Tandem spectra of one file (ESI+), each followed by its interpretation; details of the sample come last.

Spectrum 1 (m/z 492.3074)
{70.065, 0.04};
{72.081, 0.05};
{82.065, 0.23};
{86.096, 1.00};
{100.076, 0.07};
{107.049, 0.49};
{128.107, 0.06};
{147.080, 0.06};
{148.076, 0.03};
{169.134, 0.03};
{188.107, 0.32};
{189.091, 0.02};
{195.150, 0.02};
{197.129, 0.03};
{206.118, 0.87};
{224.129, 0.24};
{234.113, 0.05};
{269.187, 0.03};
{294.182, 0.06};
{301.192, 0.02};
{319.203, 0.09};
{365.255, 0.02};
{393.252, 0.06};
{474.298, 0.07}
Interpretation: Tentative composition C26H42N3O6+. Estimated probability 0.51. tR 364 s.
Peak assignments: 70.065 C4H8N+; 72.081 C4H10N+; 82.065 C5H8N+; 86.096 C5H12N+; 100.076 C5H10NO+; 107.049 C7H7O+; 128.107 C7H14NO+; 147.080 C10H11O+; 188.107 C12H14NO+; 206.118 C12H16NO2+; 224.129 C12H18NO3+; 234.113 C13H16NO3+

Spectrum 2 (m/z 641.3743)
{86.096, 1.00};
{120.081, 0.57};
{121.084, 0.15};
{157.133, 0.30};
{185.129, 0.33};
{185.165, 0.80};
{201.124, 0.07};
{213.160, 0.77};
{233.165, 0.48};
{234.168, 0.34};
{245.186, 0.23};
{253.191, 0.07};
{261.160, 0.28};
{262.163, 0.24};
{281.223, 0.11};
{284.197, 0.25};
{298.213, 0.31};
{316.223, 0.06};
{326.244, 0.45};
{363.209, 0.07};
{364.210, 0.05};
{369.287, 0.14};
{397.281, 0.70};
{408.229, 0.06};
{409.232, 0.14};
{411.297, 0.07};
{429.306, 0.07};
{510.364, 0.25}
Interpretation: Ion C34H50N5O7+, likely [M+H]+ of C34H49N5O7; structure open. The selected precursor is its M+1 isotope peak. Estimated probability 0.70. tR 366 s.

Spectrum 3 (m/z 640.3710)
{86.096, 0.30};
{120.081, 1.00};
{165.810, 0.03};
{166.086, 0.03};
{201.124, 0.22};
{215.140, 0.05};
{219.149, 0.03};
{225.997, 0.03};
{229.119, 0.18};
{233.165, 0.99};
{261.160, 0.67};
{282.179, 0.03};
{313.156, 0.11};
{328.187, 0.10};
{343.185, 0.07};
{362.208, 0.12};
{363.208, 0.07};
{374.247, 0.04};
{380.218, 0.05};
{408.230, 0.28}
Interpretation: Ion C34H50N5O7+, likely [M+H]+ of C34H49N5O7; structure open. Estimated probability 0.79. tR 367 s.
Candidates for C34H49N5O7 [M+H]+, with the chance of each: CCC(C)C(NC(=O)C(N)Cc1ccccc1)C(=O)NC(C(=O)NC(CC(C)C)C(=O)NC(Cc1ccccc1)C(=O)O)C(C)O (in silico) (0.07); CCC(C)C(N)C(=O)NC(Cc1ccccc1)C(=O)NC(CC(C)C)C(=O)NC(C(=O)NC(Cc1ccccc1)C(=O)O)C(C)O (in silico) (0.04); CCC(C)C(NC(=O)C(CC(C)C)NC(=O)C(N)Cc1ccccc1)C(=O)NC(Cc1ccccc1)C(=O)NC(C(=O)O)C(C)O (in silico) (0.03); not listed (0.86)
Peak assignments: 86.096 C5H12N+; 120.081 C8H10N+; 201.124 C9H17N2O3+; 215.140 C10H19N2O3+; 229.119 C10H17N2O4+; 233.165 C14H21N2O+; 261.160 C15H21N2O2+; 313.156 C21H19N3+•; 328.187 C15H26N3O5+; 343.185 C16H27N2O6+; 362.208 C19H28N3O4+; 380.218 C19H30N3O5+

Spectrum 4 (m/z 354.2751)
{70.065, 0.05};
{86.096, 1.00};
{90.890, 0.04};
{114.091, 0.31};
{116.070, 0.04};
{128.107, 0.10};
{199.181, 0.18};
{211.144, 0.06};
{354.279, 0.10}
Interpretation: Ion C19H36N3O3+, likely [M+H]+ of C19H35N3O3; structure open. Estimated probability 0.71. tR 367 s.
Peak assignments: 70.065 C4H8N+; 86.096 C5H12N+; 114.091 C6H12NO+; 128.107 C7H14NO+; 199.181 C11H23N2O+; 211.144 C11H19N2O2+; 354.279 C19H36N3O3+ (precursor)

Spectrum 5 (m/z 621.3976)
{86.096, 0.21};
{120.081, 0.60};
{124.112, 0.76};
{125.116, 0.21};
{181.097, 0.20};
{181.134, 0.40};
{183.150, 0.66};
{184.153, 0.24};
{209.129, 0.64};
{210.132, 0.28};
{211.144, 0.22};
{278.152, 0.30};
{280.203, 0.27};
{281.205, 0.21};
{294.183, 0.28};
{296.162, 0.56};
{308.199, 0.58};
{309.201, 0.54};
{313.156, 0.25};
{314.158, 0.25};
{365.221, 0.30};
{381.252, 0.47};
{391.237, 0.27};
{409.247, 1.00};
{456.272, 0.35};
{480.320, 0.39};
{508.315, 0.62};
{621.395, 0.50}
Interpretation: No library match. No confident formula. Low-mass fragments fit 124.112 C8H14N+, 120.081 C8H10N+, 86.096 C5H12N+. Often a marker: 120.081 (phenylalanine immonium), 86.096 (leucine or isoleucine immonium); isomers are possible. tR 372 s.

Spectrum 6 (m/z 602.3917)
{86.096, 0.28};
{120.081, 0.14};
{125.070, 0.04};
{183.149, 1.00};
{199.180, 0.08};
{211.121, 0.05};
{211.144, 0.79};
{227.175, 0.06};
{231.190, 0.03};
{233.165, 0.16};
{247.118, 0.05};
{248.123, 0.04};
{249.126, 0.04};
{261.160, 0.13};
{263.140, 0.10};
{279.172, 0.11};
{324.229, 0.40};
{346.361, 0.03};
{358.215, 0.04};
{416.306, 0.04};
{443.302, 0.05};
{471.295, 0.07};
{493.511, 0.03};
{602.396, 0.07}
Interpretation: Ion C32H52N5O6+, likely [M+H]+ of C32H51N5O6; structure open. Estimated probability 0.84. tR 374 s.
Peak assignments: 86.096 C5H12N+; 120.081 C8H10N+; 183.149 C10H19N2O+; 199.180 C11H23N2O+; 211.144 C11H19N2O2+; 227.175 C12H23N2O2+; 233.165 C14H21N2O+; 247.118 C11H19O6+; 261.160 C15H21N2O2+; 263.140 C14H19N2O3+; 279.172 C15H23N2O3+; 324.229 C17H30N3O3+; 443.302 C25H39N4O3+; 471.295 C26H39N4O4+; 602.396 C32H52N5O6+ (precursor)

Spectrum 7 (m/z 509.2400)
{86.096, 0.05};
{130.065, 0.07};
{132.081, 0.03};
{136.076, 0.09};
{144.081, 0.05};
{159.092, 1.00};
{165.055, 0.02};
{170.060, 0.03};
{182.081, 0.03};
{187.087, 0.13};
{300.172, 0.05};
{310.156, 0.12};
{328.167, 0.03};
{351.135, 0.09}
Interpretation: Ion C27H33N4O6+, likely [M+H]+ of C27H32N4O6; structure open. Estimated probability 0.76. tR 375 s.
Peak assignments: 86.096 C5H12N+; 130.065 C9H8N+; 136.076 C8H10NO+; 144.081 C10H10N+; 159.092 C10H11N2+; 187.087 C11H11N2O+; 351.135 C20H19N2O4+

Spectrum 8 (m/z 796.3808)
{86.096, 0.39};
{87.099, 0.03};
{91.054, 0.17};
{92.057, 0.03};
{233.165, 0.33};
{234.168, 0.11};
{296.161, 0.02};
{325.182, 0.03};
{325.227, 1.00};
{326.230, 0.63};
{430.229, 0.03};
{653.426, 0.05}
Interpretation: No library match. No confident formula. Low-mass fragments fit 91.054 C7H7+, 86.096 C5H12N+. Often a marker: 91.054 (benzyl or tropylium), 86.096 (leucine or isoleucine immonium); isomers are possible. tR 378 s.

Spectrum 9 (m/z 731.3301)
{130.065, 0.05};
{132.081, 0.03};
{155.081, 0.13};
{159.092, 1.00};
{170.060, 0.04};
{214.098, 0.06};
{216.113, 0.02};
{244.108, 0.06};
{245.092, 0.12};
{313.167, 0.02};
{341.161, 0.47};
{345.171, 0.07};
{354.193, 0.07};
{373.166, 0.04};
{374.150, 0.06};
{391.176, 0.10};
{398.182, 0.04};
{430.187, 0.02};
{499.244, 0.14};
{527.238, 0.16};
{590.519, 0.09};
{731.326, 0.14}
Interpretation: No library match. Formula candidates: C40H51N4O5S2+ (score 0.23, explains 95%). Low-mass fragments fit 159.092 C10H11N2+, 155.081 C7H11N2O2+. Often a marker: 159.092 (tryptophan immonium); isomers are possible. tR 378 s.

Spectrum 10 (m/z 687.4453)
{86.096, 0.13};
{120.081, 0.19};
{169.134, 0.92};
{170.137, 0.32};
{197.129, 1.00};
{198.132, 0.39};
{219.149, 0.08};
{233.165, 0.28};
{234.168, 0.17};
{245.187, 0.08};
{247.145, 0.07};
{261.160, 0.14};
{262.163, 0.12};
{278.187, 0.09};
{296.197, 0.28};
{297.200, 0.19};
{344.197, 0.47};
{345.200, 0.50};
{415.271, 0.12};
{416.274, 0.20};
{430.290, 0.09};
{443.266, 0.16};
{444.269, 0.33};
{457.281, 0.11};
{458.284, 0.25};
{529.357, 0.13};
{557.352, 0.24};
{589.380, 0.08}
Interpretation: Tentative composition C36H59N6O7+. Estimated probability 0.75. tR 378 s.
Peak assignments: 86.096 C5H12N+; 120.081 C8H10N+; 169.134 C9H17N2O+; 197.129 C10H17N2O2+; 219.149 C13H19N2O+; 233.165 C14H21N2O+; 245.187 C12H25N2O3+; 247.145 C14H19N2O2+; 261.160 C15H21N2O2+; 278.187 C15H24N3O2+; 296.197 C15H26N3O3+; 344.197 C19H26N3O3+; 345.200 C14H27N5O5+•; 415.271 C23H35N4O3+; 430.290 C21H40N3O6+; 443.266 C24H35N4O4+; 457.281 C25H37N4O4+; 529.357 C26H49N4O7+

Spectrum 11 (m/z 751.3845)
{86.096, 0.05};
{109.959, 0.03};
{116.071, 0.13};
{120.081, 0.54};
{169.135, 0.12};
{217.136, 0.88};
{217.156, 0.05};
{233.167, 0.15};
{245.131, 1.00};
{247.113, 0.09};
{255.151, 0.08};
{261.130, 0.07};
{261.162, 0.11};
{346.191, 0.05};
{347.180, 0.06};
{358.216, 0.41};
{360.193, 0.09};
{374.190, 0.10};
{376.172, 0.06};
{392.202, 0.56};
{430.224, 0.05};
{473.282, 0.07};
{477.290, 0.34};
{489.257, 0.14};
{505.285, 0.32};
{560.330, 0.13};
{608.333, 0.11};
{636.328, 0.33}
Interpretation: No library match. No confident formula. Low-mass fragments fit 120.081 C8H10N+, 116.071 C5H10NO2+. Often a marker: 120.081 (phenylalanine immonium); isomers are possible. tR 379 s.

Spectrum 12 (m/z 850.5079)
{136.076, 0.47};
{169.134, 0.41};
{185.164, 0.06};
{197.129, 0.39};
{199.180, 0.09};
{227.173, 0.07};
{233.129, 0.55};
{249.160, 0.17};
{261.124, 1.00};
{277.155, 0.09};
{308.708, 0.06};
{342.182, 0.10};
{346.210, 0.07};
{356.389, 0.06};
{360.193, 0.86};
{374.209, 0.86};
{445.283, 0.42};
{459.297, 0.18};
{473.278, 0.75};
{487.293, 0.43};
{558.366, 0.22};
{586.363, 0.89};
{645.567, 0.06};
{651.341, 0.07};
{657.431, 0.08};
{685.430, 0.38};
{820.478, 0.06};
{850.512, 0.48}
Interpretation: Tentative composition C45H68N7O9+. Another ion of the same compound would help confirm this. Estimated probability 0.67. tR 382 s.
Peak assignments: 136.076 C8H10NO+; 169.134 C9H17N2O+; 185.164 C10H21N2O+; 197.129 C10H17N2O2+; 199.180 C11H23N2O+; 233.129 C13H17N2O2+; 249.160 C14H21N2O2+; 261.124 C14H17N2O3+; 277.155 C15H21N2O3+; 342.182 C19H24N3O3+; 356.389 C23H50NO+; 374.209 C21H24N7+; 586.363 C36H48N3O4+; 651.341 C35H47N4O8+; 850.512 C45H68N7O9+ (precursor)

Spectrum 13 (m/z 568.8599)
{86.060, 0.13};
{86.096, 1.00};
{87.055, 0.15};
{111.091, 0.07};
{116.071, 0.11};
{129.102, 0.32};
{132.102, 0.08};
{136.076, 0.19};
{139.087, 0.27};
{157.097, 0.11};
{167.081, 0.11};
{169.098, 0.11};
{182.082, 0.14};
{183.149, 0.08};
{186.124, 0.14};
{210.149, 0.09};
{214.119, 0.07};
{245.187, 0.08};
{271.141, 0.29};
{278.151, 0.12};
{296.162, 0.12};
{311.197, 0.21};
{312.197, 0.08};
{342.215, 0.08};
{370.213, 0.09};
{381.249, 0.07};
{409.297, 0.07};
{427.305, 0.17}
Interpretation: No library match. No confident formula. Low-mass fragments fit 169.098 C8H13N2O2+, 167.081 C8H11N2O2+, 157.097 C7H13N2O2+, 139.087 C7H11N2O+, 136.076 C8H10NO+, 132.102 C6H14NO2+, 129.102 C6H13N2O+, 116.071 C5H10NO2+, 111.091 C6H11N2+, 87.055 C3H7N2O+, 86.096 C5H12N+, 86.060 C4H8NO+. Often a marker: 136.076 (tyrosine immonium), 86.096 (leucine or isoleucine immonium); isomers are possible. tR 386 s.

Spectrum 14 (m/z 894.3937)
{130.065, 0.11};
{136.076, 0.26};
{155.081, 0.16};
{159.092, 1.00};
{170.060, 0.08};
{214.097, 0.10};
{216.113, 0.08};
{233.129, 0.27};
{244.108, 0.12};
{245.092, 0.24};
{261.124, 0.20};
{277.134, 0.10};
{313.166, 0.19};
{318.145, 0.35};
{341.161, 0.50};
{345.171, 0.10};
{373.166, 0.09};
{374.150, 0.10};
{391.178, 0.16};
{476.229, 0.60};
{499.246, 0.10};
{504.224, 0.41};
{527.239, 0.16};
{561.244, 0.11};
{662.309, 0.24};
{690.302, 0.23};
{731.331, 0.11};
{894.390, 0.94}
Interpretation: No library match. No confident formula. Low-mass fragments fit 159.092 C10H11N2+, 155.081 C7H11N2O2+, 136.076 C8H10NO+, 130.065 C9H8N+. Often a marker: 159.092 (tryptophan immonium), 136.076 (tyrosine immonium); isomers are possible. tR 387 s.

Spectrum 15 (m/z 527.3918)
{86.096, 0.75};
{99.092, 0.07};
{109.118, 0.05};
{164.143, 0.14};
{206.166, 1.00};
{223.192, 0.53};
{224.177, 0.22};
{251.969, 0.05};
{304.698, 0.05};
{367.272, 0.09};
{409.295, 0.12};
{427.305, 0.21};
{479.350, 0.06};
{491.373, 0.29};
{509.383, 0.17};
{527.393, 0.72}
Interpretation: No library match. No confident formula. Low-mass fragments fit 164.143 C11H18N+, 99.092 C5H11N2+, 86.096 C5H12N+. Often a marker: 86.096 (leucine or isoleucine immonium); isomers are possible. tR 388 s.

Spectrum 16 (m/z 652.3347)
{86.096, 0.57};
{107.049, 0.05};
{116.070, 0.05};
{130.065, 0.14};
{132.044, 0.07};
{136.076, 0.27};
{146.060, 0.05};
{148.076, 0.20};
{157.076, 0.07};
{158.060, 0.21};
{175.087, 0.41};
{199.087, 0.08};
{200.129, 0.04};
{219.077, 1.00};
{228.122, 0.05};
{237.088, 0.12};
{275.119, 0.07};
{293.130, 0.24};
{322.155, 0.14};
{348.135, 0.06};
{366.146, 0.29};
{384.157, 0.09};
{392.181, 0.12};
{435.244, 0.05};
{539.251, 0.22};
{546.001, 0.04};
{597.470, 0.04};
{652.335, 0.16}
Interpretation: Tentative composition C34H46N5O8+. Estimated probability 0.61. tR 389 s.
Peak assignments: 86.096 C5H12N+; 107.049 C7H7O+; 116.070 C5H10NO2+; 130.065 C9H8N+; 132.044 C8H6NO+; 136.076 C8H10NO+; 146.060 C9H8NO+; 148.076 C9H10NO+; 157.076 C10H9N2+; 158.060 C10H8NO+; 175.087 C10H11N2O+; 199.087 C12H11N2O+; 200.129 C10H18NO3+; 219.077 C11H11N2O3+; 228.122 C11H18NO4+; 322.155 C19H20N3O2+; 348.135 C20H18N3O3+; 392.181 C19H26N3O6+; 435.244 C18H35N4O8+; 539.251 C28H35N4O7+; 652.335 C34H46N5O8+ (precursor)

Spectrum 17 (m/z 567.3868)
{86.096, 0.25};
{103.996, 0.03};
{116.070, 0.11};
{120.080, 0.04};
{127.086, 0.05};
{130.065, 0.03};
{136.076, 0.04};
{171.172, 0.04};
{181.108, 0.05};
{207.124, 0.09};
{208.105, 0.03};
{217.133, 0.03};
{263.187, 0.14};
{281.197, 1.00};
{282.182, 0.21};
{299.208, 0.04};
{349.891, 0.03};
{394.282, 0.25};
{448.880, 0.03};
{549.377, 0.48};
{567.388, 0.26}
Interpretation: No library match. No confident formula. Precursor loses H2O to 549.377. Low-mass fragments fit 116.070 C5H10NO2+, 86.096 C5H12N+. Often a marker: 86.096 (leucine or isoleucine immonium); isomers are possible. tR 389 s.

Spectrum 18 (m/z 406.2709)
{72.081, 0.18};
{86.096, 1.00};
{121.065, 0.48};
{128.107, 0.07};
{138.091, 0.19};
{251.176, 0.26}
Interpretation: Tentative composition C22H36N3O4+. Estimated probability 0.88. tR 390 s.
Peak assignments: 72.081 C4H10N+; 86.096 C5H12N+; 121.065 C8H9O+; 128.107 C7H14NO+; 138.091 C8H12NO+; 251.176 C14H23N2O2+

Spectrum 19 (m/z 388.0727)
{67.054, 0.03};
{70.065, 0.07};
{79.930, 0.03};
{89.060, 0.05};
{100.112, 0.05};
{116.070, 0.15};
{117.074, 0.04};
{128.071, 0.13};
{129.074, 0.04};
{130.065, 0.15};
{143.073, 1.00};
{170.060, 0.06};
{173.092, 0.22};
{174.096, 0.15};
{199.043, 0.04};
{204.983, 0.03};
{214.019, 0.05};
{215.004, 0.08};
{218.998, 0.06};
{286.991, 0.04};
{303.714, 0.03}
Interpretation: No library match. No confident formula. Low-mass fragments fit 173.092 C7H13N2O3+, 130.065 C9H8N+, 128.071 C6H10NO2+, 116.070 C5H10NO2+, 89.060 C4H9O2+, 70.065 C4H8N+. tR 390 s.

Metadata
Source: Burkholderia
Mass spectrometer: Orbitrap ID-X
Preparation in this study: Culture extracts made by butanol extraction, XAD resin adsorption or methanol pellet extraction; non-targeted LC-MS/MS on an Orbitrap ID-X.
Extract: butanol
Medium: M20
Method: Orbitrap ID-X LC-MS/MS
Project: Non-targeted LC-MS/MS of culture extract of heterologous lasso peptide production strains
